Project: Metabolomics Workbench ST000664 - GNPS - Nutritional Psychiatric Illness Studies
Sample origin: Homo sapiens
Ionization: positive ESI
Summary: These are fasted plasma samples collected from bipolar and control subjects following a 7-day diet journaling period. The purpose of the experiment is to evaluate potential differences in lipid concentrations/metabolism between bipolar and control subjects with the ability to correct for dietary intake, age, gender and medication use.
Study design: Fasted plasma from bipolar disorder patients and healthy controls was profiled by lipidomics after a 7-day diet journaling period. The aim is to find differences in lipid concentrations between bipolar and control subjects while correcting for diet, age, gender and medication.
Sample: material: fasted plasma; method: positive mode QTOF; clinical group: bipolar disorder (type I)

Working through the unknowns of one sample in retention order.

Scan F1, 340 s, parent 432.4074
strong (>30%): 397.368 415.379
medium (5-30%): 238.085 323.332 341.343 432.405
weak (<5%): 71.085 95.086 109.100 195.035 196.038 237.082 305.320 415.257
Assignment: Fragment formulas: 415.379 C25H51O4+, 397.368 C25H49O3+. Tentatively the lipid MG 22:0 (C25H50O4, [M+NH4]+). (p = 0.66)

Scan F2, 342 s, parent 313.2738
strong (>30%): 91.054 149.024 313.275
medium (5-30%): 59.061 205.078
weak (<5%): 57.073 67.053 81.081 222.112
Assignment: Ion formula C19H37O3+; adduct and structure open. This scan alone may not settle the call.

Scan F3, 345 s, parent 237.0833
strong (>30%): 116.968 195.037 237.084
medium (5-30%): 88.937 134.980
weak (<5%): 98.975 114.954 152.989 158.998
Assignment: Reads as calcium adduct ion (CaC8H21O3S+). (p = 0.93)

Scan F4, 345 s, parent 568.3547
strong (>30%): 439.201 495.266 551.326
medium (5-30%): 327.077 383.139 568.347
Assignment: Tentative composition C34H51NO4P+. This ion alone may not settle the call.

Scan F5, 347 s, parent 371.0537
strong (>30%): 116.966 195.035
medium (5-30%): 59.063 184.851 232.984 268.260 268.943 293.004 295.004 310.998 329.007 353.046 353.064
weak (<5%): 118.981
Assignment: Reads as metal adduct ion. (p = 0.78)

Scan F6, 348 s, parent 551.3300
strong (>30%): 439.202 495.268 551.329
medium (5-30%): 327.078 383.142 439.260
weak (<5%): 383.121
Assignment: Mass differences fit C4H8 to 495.268. Main product ions: 495.268 C30H40O4P+, 439.202 C26H32O4P+. [M+H]+ of C34H47O4P; best candidate, uncertain: bis(2,4-ditert-butylphenyl) phenyl phosphate, CC(C)(C)c1ccc(OP(=O)(Oc2ccccc2)Oc2ccc(C(C)(C)C)cc2C(C)(C)C)c(C(C)(C)C)c1. Class: Organic phosphoric acids and derivatives. (p = 0.55).
Possible structures for C34H47O4P [M+H]+ (probability): bis(2,4-ditert-butylphenyl) phenyl phosphate, CC(C)(C)c1ccc(OP(=O)(Oc2ccccc2)Oc2ccc(C(C)(C)C)cc2C(C)(C)C)c(C(C)(C)C)c1: 55%; not listed: 45%

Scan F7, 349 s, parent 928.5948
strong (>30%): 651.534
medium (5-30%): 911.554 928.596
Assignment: C49H87NO13P+; most likely C49H83O13P as [M+NH4]+. No structure assigned. (p = 0.82)

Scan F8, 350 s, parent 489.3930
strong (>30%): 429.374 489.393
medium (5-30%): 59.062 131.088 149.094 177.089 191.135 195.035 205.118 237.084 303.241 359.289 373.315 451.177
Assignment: Mass differences fit C2H4O2 to 429.374. Tentative composition C31H53O4+. This scan alone may not settle the call. (p = 0.78)

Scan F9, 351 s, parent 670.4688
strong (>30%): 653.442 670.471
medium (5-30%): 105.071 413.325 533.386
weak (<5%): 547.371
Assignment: Mass differences fit NH3 to 653.442. Fragments: 653.442 C40H61O7+, 105.071 C8H9+. Tentatively CCCCCCCCCCCCCCCCCC(=O)OCC(O)C1OC(c2ccc(C)cc2)OC2COC(c3ccc(C)cc3)OC21 or a related isomer (C40H60O7, [M+NH4]+). (p = 0.59).
Possible structures for C40H60O7 [M+NH4]+ (probability): CCCCCCCCCCCCCCCCCC(=O)OCC(O)C1OC(c2ccc(C)cc2)OC2COC(c3ccc(C)cc3)OC21: 59%; not listed: 41%

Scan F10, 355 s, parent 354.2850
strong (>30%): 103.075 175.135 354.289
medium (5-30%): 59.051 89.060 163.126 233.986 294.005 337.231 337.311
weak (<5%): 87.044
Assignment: By mass alone: 89.060 C4H9O2+, 87.044 C4H7O2+. Formula: undetermined. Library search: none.

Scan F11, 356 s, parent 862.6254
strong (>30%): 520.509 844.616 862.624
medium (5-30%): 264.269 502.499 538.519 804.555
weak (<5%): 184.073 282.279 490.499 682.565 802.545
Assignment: Mass differences fit H2O to 844.616, C12H20O10 to 538.519. Tentatively the lipid Hex2Cer 34:1;O2 (C46H87NO13, [M+H]+). (p = 0.67)

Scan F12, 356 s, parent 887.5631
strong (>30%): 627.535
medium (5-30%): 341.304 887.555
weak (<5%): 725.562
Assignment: Assigned ions: 627.535 C41H71O4+, 341.304 C21H41O3+. Tentatively the lipid PI 38:4 (C47H83O13P, [M+H]+). (p = 0.60)

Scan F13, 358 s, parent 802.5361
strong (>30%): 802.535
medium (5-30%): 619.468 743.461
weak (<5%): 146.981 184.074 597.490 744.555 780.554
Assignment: Probably PC 36:5, C44H78NO8P, as [M+Na]+. (p = 0.86)

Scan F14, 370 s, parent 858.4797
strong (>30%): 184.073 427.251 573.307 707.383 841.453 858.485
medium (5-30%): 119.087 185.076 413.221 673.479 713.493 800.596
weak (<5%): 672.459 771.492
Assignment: Mass differences fit NH3 to 841.453. By mass alone: 119.087 C9H11+. Formula: undetermined. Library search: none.

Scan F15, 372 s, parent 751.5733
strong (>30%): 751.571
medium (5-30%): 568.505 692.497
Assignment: C41H81N2NaO6P+; most likely C41H81N2O6P as [M+Na]+. No structure assigned. Class: Sphingolipids. (p = 0.89)

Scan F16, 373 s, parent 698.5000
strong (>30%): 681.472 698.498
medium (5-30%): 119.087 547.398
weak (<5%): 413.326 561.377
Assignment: Peaks explained: 681.472 C42H65O7+, 547.398 C33H55O6+, 119.087 C9H11+. Tentative composition C42H68NO7+. (p = 0.58).
Possible structures for C42H64O7 [M+NH4]+ (probability): CCCCCCCCCCCCCCCCCC(=O)OCC(O)C1OC(c2ccc(C)c(C)c2)OC2COC(c3ccc(C)c(C)c3)OC21: 14%; not listed: 86%

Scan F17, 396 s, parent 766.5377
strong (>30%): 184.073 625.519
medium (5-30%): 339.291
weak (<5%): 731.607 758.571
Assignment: Mass differences fit C2H8NO4P to 625.519. Fragments: 339.291 C21H39O3+, 184.073 C5H15NO4P+. Ion formula C43H77NO8P+; adduct and structure open.

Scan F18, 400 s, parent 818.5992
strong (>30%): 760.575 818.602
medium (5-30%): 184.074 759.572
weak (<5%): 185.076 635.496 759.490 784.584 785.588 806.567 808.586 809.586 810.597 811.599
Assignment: Tentatively the lipid PC O-40:8 (C48H82NO7P, [M+H]+). What was isolated is the M+2 isotope of that ion. (p = 0.69)

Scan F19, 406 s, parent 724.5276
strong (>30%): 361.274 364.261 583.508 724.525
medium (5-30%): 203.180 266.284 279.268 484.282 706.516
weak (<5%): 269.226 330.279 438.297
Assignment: Mass differences fit C2H8NO4P to 583.508. Peaks explained: 583.508 C39H67O3+, 364.261 C18H39NO4P+, 361.274 C23H37O3+. Tentatively the lipid PE O-36:5 (C41H74NO7P, [M+H]+). (p = 0.59)

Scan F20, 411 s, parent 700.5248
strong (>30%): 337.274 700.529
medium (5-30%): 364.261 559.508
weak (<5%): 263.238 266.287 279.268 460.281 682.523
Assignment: Mass differences fit C2H8NO4P to 559.508. Tentatively the lipid PE O-34:3 (C39H74NO7P, [M+H]+). (p = 0.58)

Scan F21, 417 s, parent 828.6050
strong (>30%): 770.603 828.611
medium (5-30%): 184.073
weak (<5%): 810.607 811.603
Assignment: Fragments: 770.603 C44H85NO7P+, 184.073 C5H15NO4P+. Tentatively the lipid PC 38:3;O (C46H86NO9P, [M+H]+). (p = 0.66)

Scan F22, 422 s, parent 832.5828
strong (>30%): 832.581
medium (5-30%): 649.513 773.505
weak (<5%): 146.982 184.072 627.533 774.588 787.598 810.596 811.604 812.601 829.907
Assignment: Tentative composition C46H84NNaO8P+. This scan alone may not settle the call.

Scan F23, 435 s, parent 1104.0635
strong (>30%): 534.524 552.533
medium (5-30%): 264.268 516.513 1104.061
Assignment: Fragment formulas: 516.513 C35H66NO+, 264.268 C18H34N+. Tentative composition C70H139N2O6+. Much of the strong signal is not assigned to this ion.

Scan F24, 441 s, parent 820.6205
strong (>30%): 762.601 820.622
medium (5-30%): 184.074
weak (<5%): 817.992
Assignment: Tentative composition C48H87NO7P+. This scan alone may not settle the call.

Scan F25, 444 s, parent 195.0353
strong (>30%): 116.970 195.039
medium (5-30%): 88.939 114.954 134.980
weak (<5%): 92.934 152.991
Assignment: Reads as inorganic or metal-containing ion. (p = 0.80)

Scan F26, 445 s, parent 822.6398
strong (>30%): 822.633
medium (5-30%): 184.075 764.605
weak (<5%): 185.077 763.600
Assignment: Main product ions: 763.600 C46H84O6P+, 184.075 C5H15NO4P+. Probably PC O-40:5, C48H88NO7P, as [M+H]+. (p = 0.78)

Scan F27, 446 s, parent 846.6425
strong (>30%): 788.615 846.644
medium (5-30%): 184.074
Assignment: Tentative composition C50H89NO7P+. This scan alone may not settle the call.

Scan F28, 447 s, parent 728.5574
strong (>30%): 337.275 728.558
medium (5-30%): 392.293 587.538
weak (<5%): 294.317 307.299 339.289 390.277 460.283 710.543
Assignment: Mass differences fit C2H8NO4P to 587.538. Peaks explained: 392.293 C20H43NO4P+, 337.275 C21H37O3+. Tentatively the lipid PE O-36:3 (C41H78NO7P, [M+H]+). (p = 0.52)

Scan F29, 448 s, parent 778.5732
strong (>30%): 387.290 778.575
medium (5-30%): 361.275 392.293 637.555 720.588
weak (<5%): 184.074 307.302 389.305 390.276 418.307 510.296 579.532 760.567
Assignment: Mass differences fit C2H8NO4P to 637.555. Peaks explained: 392.293 C20H43NO4P+, 387.290 C25H39O3+. Tentatively the lipid PE O-40:6 (C45H80NO7P, [M+H]+). (p = 0.55)
